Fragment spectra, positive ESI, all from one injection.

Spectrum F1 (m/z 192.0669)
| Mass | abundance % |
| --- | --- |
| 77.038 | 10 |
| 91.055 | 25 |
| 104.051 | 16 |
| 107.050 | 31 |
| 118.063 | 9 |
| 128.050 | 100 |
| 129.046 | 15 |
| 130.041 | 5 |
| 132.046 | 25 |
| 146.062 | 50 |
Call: Probably not a sample metabolite as such: calcium adduct ion, CaC7H12N4+. Estimated probability 0.59. It comes off at 197 s.

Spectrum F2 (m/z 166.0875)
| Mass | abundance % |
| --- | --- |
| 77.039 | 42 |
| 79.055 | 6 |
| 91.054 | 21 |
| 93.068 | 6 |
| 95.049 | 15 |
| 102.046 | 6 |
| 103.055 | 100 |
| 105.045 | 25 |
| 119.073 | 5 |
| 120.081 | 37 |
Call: Tentatively Phenylalanine, NC(Cc1ccccc1)C(=O)O or a related isomer (C9H11NO2, [M+H]+). Estimated probability 0.52. It comes off at 60 s.
Peak assignments: 77.039 C6H5+ (loss of C3H7NO2); 79.055 C6H7+ (loss of C3H5NO2); 91.054 C7H7+ (loss of C2H5NO2); 95.049 C6H7O+ (loss of C3H5NO); 103.055 C8H7+ (loss of CH5NO2); 120.081 C8H10N+ (loss of CH2O2)
Candidates for C9H11NO2 [M+H]+, with the chance of each: Phenylalanine, NC(Cc1ccccc1)C(=O)O (0.35); something else (0.65)

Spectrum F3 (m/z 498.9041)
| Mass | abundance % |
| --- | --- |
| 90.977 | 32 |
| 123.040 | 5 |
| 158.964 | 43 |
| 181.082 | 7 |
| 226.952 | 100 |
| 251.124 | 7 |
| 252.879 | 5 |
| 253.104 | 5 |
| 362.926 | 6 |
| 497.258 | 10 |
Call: Reads as inorganic or metal-containing ion. Estimated probability 0.80. It comes off at 680 s.

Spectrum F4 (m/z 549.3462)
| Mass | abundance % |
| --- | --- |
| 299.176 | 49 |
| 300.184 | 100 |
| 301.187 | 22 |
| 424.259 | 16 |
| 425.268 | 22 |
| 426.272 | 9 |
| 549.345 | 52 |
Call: Ion C32H45N4O4+, likely [M+H]+ of C32H44N4O4; structure open. Likely class: Tetrapyrroles and derivatives. This scan alone may not settle the call. Estimated probability 0.84. It comes off at 290 s.
Peak assignments: 425.268 C27H37O4+; 549.345 C32H45N4O4+ precursor

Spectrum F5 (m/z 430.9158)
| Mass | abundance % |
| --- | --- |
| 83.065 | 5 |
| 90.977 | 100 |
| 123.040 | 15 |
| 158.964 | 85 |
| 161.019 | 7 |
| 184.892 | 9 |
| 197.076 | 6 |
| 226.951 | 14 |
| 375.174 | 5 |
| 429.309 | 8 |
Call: Probably not a sample metabolite as such: salt cluster ion, C6H6O12Na7+. Estimated probability 0.84. It comes off at 643 s.

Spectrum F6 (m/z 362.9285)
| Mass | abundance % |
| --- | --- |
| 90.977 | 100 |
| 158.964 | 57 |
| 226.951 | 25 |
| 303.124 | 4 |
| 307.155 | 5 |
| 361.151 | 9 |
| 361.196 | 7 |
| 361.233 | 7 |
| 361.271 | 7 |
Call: Reads as inorganic or metal-containing ion. Estimated probability 0.80. It comes off at 678 s.

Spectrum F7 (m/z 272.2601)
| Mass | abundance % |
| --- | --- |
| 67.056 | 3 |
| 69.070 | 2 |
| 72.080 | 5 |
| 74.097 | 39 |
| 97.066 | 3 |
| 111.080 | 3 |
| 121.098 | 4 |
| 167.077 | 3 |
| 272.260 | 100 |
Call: Tentative composition C16H34NO2+. Estimated probability 0.88. It comes off at 262 s.
Peak assignments: 69.070 C5H9+; 72.080 C4H10N+; 74.097 C4H12N+; 97.066 C6H9O+; 111.080 C7H11O+; 272.260 C16H34NO2+ precursor

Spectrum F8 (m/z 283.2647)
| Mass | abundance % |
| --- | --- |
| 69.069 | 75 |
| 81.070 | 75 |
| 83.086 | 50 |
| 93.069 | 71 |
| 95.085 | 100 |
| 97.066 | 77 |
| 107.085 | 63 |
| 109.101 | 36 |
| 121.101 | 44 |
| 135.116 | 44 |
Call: Likely the lipid FA 18:1 (C18H34O2, [M+H]+). This scan alone may not settle the call. Estimated probability 0.73. It comes off at 451 s.
Peak assignments: 69.069 C5H9+; 81.070 C6H9+; 83.086 C6H11+; 93.069 C7H9+; 95.085 C7H11+; 97.066 C6H9O+; 107.085 C8H11+; 109.101 C8H13+; 121.101 C9H13+; 135.116 C10H15+

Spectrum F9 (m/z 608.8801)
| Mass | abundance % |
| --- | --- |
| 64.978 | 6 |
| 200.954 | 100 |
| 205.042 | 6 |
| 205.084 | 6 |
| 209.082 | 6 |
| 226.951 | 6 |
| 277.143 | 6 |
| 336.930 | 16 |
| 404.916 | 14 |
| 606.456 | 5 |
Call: Reads as inorganic or metal-containing ion. This scan alone may not settle the call. Estimated probability 0.78. It comes off at 672 s.

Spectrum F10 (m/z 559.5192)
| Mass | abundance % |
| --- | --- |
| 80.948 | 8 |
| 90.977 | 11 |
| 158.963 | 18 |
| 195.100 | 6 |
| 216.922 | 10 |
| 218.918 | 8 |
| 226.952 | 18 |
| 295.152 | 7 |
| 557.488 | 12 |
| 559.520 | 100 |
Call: Reads as inorganic or metal-containing ion. This scan alone may not settle the call. Estimated probability 0.58. It comes off at 651 s.

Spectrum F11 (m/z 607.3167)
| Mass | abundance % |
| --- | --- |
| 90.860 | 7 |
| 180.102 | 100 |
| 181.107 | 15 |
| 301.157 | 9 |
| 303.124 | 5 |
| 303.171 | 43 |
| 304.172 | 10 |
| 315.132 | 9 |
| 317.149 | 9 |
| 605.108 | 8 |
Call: Ion C33H43N4O7+, likely [M+H]+ of C33H42N4O7; structure open. Likely class: Tetrapyrroles and derivatives. Estimated probability 0.86. It comes off at 279 s.
Peak assignments: 180.102 C10H14NO2+

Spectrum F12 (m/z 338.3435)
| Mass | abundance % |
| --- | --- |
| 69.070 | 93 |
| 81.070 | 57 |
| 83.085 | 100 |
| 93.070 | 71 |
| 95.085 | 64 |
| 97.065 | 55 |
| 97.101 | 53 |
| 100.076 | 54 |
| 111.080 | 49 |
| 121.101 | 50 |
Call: Ion C22H44NO+, likely [M+H]+ of C22H43NO; structure open. Estimated probability 0.72. It comes off at 593 s.
Peak assignments: 69.070 C5H9+; 81.070 C6H9+; 83.085 C6H11+; 93.070 C7H9+; 95.085 C7H11+; 97.065 C6H9O+; 97.101 C7H13+; 100.076 C5H10NO+; 111.080 C7H11O+; 121.101 C9H13+

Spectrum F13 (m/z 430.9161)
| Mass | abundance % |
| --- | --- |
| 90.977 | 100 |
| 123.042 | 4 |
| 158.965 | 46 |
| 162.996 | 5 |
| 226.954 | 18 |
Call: Reads as inorganic or metal-containing ion. Estimated probability 0.80. It comes off at 676 s.

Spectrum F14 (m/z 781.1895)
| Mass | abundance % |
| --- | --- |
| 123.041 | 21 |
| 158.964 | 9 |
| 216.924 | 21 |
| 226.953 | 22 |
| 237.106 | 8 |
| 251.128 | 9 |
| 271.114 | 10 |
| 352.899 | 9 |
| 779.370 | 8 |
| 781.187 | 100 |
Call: Reads as siloxane background ion. This scan alone may not settle the call. Estimated probability 0.93. It comes off at 639 s.

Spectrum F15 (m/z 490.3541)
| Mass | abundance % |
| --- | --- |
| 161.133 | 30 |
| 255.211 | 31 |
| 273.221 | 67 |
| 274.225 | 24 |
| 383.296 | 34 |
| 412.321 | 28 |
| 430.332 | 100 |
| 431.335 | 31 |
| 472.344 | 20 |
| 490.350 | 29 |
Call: Ion C29H48NO5+, likely [M+H]+ of C29H47NO5; structure open. Likely class: Steroids and steroid derivatives. This scan alone may not settle the call. Estimated probability 0.87. It comes off at 294 s.
Peak assignments: 161.133 C12H17+; 255.211 C19H27+; 273.221 C19H29O+; 383.296 C26H39O2+; 412.321 C27H42NO2+ (loss of C2H6O3); 430.332 C27H44NO3+ (loss of C2H4O2); 472.344 C29H46NO4+ (loss of H2O); 490.350 C29H48NO5+ precursor
Candidates for C29H47NO5 [M+H]+, with the chance of each: CC(=O)OC1CC(CO)CNC12OC1CC3C4CCC5CC(O)CCC5(C)C4CCC3(C)C1C2C (in silico) (0.14); something else (0.86)

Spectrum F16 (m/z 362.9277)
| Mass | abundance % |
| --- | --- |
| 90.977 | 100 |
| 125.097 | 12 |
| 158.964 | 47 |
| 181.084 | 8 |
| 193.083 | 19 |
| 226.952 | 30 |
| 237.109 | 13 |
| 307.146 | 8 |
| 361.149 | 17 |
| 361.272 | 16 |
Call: Probably not a sample metabolite as such: salt cluster ion, C2H9O10SNa6+. Estimated probability 0.97. It comes off at 617 s.

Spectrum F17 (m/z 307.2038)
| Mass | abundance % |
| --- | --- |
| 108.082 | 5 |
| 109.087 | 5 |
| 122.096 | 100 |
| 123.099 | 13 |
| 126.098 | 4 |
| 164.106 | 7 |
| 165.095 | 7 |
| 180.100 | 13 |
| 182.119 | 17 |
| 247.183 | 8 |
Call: Tentative composition C17H27N2O3+. Estimated probability 0.51. It comes off at 281 s.
Peak assignments: 108.082 C7H10N+; 122.096 C8H12N+; 164.106 C10H14NO+; 180.100 C10H14NO2+; 182.119 C10H16NO2+; 247.183 C15H23N2O+ (loss of C2H4O2)

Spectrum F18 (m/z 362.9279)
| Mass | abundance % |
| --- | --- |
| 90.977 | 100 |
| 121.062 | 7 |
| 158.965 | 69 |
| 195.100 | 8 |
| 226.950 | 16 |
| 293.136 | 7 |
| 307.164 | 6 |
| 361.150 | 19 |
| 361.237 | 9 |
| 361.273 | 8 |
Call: Reads as inorganic or metal-containing ion. Estimated probability 0.80. It comes off at 648 s.

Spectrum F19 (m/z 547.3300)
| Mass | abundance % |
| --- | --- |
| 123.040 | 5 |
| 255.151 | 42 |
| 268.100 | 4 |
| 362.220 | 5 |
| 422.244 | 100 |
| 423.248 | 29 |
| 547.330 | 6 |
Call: Ion C32H43N4O4+, likely [M+H]+ of C32H42N4O4; structure open. Likely class: Tetrapyrroles and derivatives. Estimated probability 0.80. It comes off at 320 s.
Peak assignments: 255.151 C16H19N2O+; 547.330 C32H43N4O4+ precursor

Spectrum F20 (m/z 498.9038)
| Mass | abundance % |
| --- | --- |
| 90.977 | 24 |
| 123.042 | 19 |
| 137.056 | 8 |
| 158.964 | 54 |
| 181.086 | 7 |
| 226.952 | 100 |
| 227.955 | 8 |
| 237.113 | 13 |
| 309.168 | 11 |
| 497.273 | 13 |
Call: Probably not a sample metabolite as such: salt cluster ion, C7H7O14Na8+. Estimated probability 0.64. It comes off at 649 s.

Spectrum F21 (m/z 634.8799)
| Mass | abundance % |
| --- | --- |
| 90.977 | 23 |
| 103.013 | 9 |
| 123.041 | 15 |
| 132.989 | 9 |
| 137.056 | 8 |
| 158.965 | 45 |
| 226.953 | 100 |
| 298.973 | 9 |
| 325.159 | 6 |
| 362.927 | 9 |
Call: Reads as inorganic or metal-containing ion. This scan alone may not settle the call. Estimated probability 0.74. It comes off at 674 s.

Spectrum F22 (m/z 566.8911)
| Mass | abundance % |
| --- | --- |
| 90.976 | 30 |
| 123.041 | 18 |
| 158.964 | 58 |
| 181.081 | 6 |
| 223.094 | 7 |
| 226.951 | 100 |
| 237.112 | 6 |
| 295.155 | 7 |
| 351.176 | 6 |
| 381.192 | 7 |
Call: Reads as inorganic or metal-containing ion. Estimated probability 0.80. It comes off at 695 s.

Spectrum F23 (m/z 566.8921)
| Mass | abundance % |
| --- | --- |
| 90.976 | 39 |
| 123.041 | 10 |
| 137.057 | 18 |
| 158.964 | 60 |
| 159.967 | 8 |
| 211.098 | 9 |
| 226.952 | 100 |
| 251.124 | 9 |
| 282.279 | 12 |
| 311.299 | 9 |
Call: Reads as inorganic or metal-containing ion. This scan alone may not settle the call. Estimated probability 0.73. It comes off at 666 s.

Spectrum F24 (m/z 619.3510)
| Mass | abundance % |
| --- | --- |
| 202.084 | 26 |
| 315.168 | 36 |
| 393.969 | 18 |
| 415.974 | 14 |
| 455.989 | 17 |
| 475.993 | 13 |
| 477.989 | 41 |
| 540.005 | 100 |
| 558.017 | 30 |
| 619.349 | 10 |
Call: Tentative composition C33H48N4NaO6+. This scan alone may not settle the call. Some main peaks are unassigned, so the spectrum may be mixed. It comes off at 342 s.

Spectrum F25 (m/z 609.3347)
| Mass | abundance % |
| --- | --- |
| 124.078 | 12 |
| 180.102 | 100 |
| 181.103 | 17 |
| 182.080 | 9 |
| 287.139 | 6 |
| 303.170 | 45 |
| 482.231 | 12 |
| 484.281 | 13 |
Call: Ion C33H45N4O7+, likely [M+H]+ of C33H44N4O7; structure open. Likely class: Tetrapyrroles and derivatives. Estimated probability 0.84. It comes off at 284 s.
Peak assignments: 180.102 C10H14NO2+; 182.080 C9H12NO3+; 287.139 C16H19N2O3+; 303.170 C17H23N2O3+
Candidates for C33H44N4O7 [M+H]+, with the chance of each: CCC1=C(C)C(Cc2[nH]c(Cc3[nH]c(CC4NC(=O)C(C)=C4CCO)c(C)c3CCC(=O)O)c(CCC(=O)O)c2C)NC1=O (0.30); CC=C1C(=O)NC(Cc2[nH]c(Cc3[nH]c(=CC4NC(=O)C(C)C4CC)c(=CO)c3CCC(=O)O)c(CCC(=O)O)c2C)C1C (0.04); CCC1C(=O)NC(Cc2[nH]c(Cc3[nH]c(C=C4NC(=O)C(C)C4CC)c(C)c3CCC(=O)O)c(CCC(=O)O)c2C)C1=CO (0.04); something else (0.62)

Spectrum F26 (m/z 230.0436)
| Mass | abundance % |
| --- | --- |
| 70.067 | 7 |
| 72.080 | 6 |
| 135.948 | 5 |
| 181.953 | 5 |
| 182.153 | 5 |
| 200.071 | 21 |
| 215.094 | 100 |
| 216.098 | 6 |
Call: Composition C10H9NNaO4+; not identified further. Another ion of the same compound would help confirm this. Some main peaks are unassigned, so the spectrum may be mixed. It comes off at 138 s.

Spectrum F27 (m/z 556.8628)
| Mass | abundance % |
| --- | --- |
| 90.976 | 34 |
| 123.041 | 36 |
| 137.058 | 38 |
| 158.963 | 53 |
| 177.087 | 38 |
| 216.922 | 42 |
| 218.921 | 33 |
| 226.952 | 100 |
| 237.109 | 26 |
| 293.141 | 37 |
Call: Reads as inorganic or metal-containing ion. This scan alone may not settle the call. Estimated probability 0.78. It comes off at 656 s.

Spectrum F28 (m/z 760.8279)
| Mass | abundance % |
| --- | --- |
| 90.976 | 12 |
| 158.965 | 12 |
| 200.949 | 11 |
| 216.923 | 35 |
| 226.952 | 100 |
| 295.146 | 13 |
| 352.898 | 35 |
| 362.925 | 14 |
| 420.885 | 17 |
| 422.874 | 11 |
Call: Probably not a sample metabolite as such: salt cluster ion, C10H10O20ClNa12+. Estimated probability 0.61. It comes off at 680 s.

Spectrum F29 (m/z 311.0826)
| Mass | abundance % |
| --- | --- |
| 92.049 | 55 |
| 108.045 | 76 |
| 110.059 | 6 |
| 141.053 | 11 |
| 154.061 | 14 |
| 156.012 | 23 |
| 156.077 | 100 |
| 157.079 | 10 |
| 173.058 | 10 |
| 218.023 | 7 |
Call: [M+H]+ of C12H14N4O4S, probably Sulfadimethoxine, COc1cc(NS(=O)(=O)c2ccc(N)cc2)nc(OC)n1. Likely class: Benzene and substituted derivatives. Estimated probability 0.77. It comes off at 261 s.
Peak assignments: 92.049 C6H6N+ from *c1ccc(N)cc1; 108.045 C6H6NO+; 110.059 C6H8NO+; 154.061 C6H8N3O2+ from *Nc1cc(OC)nc(OC)n1; 156.012 C6H6NO2S+ from *S(=O)(=O)c1ccc(N)cc1; 156.077 C6H10N3O2+ from *Nc1cc(OC)nc(OC)n1; 218.023 C6H8N3O4S+ from *S(=O)(=O)Nc1cc(OC)nc(OC)n1
Candidates for C12H14N4O4S [M+H]+, with the chance of each: Sulfadimethoxine, COc1cc(NS(=O)(=O)c2ccc(N)cc2)nc(OC)n1 (0.77); sulphamoprine, COc1cc(OC)nc(NS(=O)(=O)c2ccc(N)cc2)n1 (0.09); Sulfadoxine, COc1ncnc(NS(=O)(=O)c2ccc(N)cc2)c1OC (0.05); something else (0.09)

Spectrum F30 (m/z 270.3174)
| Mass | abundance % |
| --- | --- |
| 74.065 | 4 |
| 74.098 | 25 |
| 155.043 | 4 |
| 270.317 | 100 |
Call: Tentative composition C18H40N+. Estimated probability 0.76. It comes off at 412 s.
Peak assignments: 74.098 C4H12N+; 270.317 C18H40N+ precursor

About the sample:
Sample origin: Homo sapiens
Acquired on: maXis
Sample: material: feces; clinical group: healthy
Study: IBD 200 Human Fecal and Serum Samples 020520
Keywords: human, fecal, IBD
